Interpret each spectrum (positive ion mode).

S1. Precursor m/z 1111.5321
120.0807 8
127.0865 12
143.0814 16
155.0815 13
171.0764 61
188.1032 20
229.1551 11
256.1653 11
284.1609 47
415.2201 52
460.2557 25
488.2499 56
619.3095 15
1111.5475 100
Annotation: Low-mass fragments fit 171.0764 C7H11N2O3+, 143.0814 C6H11N2O2+, 120.0807 C8H10N+. Retention 247 s.

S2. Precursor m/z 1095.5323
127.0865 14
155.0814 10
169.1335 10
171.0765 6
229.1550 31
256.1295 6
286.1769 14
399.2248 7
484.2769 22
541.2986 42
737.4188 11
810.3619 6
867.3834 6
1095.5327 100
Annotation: Low-mass fragments fit 171.0765 C7H11N2O3+, 169.1335 C9H17N2O+. Retention 240 s.

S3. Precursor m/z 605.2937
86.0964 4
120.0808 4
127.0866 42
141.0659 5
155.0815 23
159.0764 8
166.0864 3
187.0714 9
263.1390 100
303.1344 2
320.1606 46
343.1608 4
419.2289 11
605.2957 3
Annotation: Peaks explained: 320.1606 C16H22N3O4+, 263.1390 C14H19N2O3+, 187.0714 C7H11N2O4+, 159.0764 C6H11N2O3+, 141.0659 C6H9N2O2+, 120.0808 C8H10N+. Ion formula probably C28H41N6O9+. Confidence 0.51. Retention 247 s.

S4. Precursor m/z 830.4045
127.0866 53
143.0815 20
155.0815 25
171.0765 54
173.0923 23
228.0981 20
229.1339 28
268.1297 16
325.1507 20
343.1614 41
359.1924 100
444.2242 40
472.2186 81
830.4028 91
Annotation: Low-mass fragments fit 173.0923 C7H13N2O3+, 171.0765 C7H11N2O3+, 143.0815 C6H11N2O2+. Retention 241 s.

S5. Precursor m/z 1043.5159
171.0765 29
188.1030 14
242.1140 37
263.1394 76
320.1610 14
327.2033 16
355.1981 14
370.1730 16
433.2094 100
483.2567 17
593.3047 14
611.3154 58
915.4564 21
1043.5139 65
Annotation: Low-mass fragments fit 171.0765 C7H11N2O3+. Retention 244 s.

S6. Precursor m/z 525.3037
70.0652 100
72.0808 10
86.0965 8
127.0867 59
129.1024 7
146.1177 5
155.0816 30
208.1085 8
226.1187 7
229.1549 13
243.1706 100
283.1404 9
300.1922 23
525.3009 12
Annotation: Assigned ions: 300.1922 C14H26N3O4+, 243.1706 C12H23N2O3+, 229.1549 C11H21N2O3+, 70.0652 C4H8N+. Ion formula probably C24H41N6O7+. Confidence 0.66. Retention 244 s.

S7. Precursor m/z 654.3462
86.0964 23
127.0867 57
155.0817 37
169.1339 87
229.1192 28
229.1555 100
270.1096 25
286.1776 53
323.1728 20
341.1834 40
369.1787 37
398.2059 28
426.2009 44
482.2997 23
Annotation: Low-mass fragments fit 169.1339 C9H17N2O+, 86.0964 C5H12N+. Retention 248 s.

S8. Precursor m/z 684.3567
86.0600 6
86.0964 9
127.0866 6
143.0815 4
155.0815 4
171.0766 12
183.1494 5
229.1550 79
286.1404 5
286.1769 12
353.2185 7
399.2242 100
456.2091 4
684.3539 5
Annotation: Ion C30H50N7O11+, likely [M+H]+ of C30H49N7O11; structure open. A better scan would help confirm this. Confidence 0.81. Retention 243 s.

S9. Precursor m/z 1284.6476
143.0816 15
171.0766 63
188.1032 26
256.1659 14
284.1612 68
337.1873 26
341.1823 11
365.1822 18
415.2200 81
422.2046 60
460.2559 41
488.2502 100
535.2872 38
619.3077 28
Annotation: Low-mass fragments fit 171.0766 C7H11N2O3+, 143.0816 C6H11N2O2+. Retention 246 s.

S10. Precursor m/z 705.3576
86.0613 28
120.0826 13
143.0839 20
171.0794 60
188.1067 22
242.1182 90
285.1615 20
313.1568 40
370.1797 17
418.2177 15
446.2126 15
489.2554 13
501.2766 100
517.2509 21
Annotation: Ion formula probably C32H49N8O10+. A better scan would help confirm this. Confidence 0.80. Retention 243 s.

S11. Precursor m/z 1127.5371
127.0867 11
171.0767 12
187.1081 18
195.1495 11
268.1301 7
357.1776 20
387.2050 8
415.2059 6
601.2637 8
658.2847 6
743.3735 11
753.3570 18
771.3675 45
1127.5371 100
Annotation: Low-mass fragments fit 171.0767 C7H11N2O3+. Retention 245 s.

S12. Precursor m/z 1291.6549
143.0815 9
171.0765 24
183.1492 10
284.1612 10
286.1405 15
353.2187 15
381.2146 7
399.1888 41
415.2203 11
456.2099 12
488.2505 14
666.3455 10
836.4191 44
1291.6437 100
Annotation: Ion formula probably C60H92N12NaO18+. This ion alone may not settle the call. Confidence 0.74. Retention 246 s.

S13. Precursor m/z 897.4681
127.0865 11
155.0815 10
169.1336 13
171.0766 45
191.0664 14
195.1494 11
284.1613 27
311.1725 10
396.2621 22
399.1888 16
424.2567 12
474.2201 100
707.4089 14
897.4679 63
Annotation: Low-mass fragments fit 171.0766 C7H11N2O3+, 169.1336 C9H17N2O+. Retention 248 s.

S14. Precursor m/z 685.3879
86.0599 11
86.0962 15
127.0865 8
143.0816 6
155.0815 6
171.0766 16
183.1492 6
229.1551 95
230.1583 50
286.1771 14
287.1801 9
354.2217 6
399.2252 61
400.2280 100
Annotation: Ion C30H53N8O10+, likely [M+H]+ of C30H52N8O10; structure open. A better scan would help confirm this. Confidence 0.71. Retention 243 s.

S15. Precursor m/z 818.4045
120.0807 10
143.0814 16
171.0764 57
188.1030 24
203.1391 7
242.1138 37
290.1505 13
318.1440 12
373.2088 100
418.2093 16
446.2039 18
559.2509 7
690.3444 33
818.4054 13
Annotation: Low-mass fragments fit 171.0764 C7H11N2O3+, 143.0814 C6H11N2O2+, 120.0807 C8H10N+. Retention 241 s.

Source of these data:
Organism: Burkholderia
MS platform: Orbitrap ID-X
Study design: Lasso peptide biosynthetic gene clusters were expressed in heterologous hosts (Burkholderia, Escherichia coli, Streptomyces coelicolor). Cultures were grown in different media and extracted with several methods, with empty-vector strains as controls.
Medium: 2S4G
Method: Orbitrap ID-X LC-MS/MS
Extract: XAD resin
Title: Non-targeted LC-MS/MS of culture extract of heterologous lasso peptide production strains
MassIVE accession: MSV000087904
